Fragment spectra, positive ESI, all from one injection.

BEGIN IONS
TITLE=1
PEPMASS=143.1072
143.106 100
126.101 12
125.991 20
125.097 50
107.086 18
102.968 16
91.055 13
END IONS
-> Losses from the precursor: H2O to 125.097, 2 H2O to 107.086. Likely formula C8H14O2 ([M+H]+, ion C8H15O2+). (p = 0.80). Elutes at 79 s.
Chance of each structure for C8H14O2 [M+H]+: gamma-Octanolactone, CCCCC1CCC(=O)O1 (0.11) | 4,4-dimethyloxepan-2-one, CC1(C)CCCOC(=O)C1 (0.07) | not listed (0.82)

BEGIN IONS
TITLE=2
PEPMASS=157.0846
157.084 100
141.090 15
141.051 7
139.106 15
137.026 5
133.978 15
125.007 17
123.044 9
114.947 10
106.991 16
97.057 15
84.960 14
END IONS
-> Tentative composition C6H14NaO3+. A better scan would help confirm this. Elutes at 58 s.

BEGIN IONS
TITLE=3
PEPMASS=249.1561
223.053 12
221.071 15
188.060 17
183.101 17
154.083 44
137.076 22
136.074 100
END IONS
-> Tentative composition C12H22N2NaO2+. (p = 0.73). Elutes at 81 s.

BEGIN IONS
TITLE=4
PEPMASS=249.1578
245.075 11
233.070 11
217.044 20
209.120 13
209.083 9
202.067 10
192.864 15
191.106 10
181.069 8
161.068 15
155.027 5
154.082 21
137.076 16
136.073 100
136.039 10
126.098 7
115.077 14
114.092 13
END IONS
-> Composition C12H22N2NaO2+; not identified further. A better scan would help confirm this. (p = 0.98). Elutes at 83 s.

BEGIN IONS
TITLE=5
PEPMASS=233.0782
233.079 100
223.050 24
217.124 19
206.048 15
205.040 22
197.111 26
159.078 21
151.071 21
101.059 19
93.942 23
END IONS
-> Losses from the precursor: C2H2O3 to 159.078. Tentative composition C11H14NaO4+. A better scan would help confirm this. Elutes at 73 s.

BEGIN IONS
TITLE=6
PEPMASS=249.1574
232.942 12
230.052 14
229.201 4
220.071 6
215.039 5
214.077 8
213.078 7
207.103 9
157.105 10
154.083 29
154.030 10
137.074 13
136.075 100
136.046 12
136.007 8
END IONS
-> Composition C12H22N2NaO2+; not identified further. A better scan would help confirm this. (p = 0.98). Elutes at 85 s.

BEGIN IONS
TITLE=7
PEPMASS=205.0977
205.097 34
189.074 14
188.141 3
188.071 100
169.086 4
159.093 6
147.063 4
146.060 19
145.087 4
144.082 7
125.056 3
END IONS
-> Losses from the precursor: NH3 to 188.071. Likely Tryptophan, NC(Cc1c[nH]c2ccccc12)C(=O)O (C11H12N2O2, [M+H]+). Likely class: Indoles and derivatives. (p = 0.81). Elutes at 69 s.
Chance of each structure for C11H12N2O2 [M+H]+: Tryptophan, NC(Cc1c[nH]c2ccccc12)C(=O)O (0.81) | not listed (0.19)

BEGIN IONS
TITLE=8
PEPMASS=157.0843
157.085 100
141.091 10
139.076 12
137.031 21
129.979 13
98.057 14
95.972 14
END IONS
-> Tentative composition C6H14NaO3+. A better scan would help confirm this. Elutes at 55 s.

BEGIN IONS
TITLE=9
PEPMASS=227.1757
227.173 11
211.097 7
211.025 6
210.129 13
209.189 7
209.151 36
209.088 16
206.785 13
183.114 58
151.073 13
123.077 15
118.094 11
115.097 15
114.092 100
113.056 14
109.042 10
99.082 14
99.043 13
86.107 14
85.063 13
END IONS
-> Composition C12H23N2O2+; not identified further. A better scan would help confirm this. (p = 0.95). Elutes at 84 s.

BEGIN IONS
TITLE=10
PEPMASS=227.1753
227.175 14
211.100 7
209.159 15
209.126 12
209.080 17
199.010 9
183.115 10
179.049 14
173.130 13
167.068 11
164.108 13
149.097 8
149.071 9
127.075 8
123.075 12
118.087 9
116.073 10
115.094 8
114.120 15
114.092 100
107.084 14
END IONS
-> Composition C12H23N2O2+; not identified further. A better scan would help confirm this. (p = 0.95). Elutes at 82 s.

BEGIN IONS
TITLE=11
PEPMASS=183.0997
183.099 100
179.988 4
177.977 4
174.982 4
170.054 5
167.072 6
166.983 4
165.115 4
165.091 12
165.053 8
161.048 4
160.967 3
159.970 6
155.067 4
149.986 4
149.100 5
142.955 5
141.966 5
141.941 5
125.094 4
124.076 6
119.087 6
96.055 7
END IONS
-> Losses from the precursor: H2O to 165.091, C2H4 to 155.067. No formula scored well. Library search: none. Elutes at 79 s.

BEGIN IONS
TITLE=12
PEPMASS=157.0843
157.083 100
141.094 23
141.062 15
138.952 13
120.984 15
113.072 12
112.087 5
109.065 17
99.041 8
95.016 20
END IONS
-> Tentative composition C6H14NaO3+. A better scan would help confirm this. Elutes at 52 s.

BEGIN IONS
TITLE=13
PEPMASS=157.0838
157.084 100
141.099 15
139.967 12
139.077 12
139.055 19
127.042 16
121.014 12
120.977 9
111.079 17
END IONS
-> Losses from the precursor: CH2O2 to 111.079. Tentative composition C6H14NaO3+. Elutes at 59 s.

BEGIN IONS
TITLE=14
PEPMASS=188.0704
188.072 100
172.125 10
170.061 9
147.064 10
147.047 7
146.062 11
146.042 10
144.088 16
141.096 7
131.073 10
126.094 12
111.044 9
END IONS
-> Losses from the precursor: H2O to 170.061, C2H2O to 146.062. Tentative composition C11H10NO2+. Elutes at 69 s.

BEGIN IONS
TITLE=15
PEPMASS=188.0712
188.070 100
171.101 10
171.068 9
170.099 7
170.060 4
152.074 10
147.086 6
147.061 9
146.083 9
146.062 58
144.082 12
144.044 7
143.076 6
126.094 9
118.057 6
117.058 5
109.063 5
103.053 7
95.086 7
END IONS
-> Losses from the precursor: C2H2O to 146.062, CO2 to 144.082. Composition C11H10NO2+; not identified further. Elutes at 72 s.

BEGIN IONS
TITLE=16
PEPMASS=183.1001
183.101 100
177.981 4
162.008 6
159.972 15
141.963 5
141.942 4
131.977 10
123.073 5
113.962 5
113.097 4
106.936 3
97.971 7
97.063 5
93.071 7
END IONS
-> Likely inorganic or metal-containing ion. (p = 0.80). Elutes at 80 s.

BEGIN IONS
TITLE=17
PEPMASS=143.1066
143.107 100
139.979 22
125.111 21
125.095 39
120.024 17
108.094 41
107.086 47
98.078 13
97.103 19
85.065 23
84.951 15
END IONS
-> Losses from the precursor: 2 H2O to 107.086. Likely formula C8H14O2 ([M+H]+, ion C8H15O2+). Likely class: Lactones. A better scan would help confirm this. (p = 0.83). Elutes at 81 s.
Chance of each structure for C8H14O2 [M+H]+: CCCC1CCCC(=O)O1 (0.26) | 4,6-dimethyloxepan-2-one, CC1COC(=O)CC(C)C1 (0.16) | 6,7-dimethyloxepan-2-one, CC1CCCC(=O)OC1C (0.09) | gamma-Octanolactone, CCCCC1CCC(=O)O1 (0.07) | not listed (0.42)

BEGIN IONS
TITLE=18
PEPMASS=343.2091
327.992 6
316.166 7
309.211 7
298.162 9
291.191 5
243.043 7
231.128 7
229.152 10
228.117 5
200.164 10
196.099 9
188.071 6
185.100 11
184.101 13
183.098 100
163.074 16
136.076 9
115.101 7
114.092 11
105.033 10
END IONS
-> Composition C16H32NaO6+; not identified further. A better scan would help confirm this. (p = 0.95). Elutes at 85 s.

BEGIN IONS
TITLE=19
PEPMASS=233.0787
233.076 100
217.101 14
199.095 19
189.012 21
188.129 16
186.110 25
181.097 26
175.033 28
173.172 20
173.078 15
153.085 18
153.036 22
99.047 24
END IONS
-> Tentative composition C11H14NaO4+. Another ion of the same compound would help confirm this. Elutes at 52 s.

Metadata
Organism: Homo sapiens
Acquired on: maXis
Sample: clinical group: healthy; material: skin swab, armpit; method: reverse phase C18, positive ESI, Maxis Impact II; time: Week 9
Title: Lululemon clothes study
MassIVE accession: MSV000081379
